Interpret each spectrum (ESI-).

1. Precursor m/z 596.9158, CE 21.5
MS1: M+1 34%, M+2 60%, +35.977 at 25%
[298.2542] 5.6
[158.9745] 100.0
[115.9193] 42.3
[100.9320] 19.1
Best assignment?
Reads as inorganic or metal-containing ion. Estimated probability 0.65. Eluted at 3.5 min.

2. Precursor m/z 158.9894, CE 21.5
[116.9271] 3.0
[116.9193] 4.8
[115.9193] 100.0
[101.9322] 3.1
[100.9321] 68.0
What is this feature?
Reads as inorganic or metal-containing ion. Estimated probability 0.80. The spectrum may be mixed. Eluted at 3.5 min.

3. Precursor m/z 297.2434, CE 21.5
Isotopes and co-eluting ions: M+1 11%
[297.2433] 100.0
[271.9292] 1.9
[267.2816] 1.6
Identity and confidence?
Composition C18H33O3-; not identified further. This scan alone may not settle the call. Eluted at 2.2 min.

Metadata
Organism or sample type: Solanum lycopersicum
Mass spectrometer: Thermo Q Exactive Plus Orbitrap
Treatment: hypoxia (48 h waterlogging)
Extract: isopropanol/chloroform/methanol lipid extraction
Method: C30 reversed phase, negative mode
Strain: Moneymaker
Material: roots
This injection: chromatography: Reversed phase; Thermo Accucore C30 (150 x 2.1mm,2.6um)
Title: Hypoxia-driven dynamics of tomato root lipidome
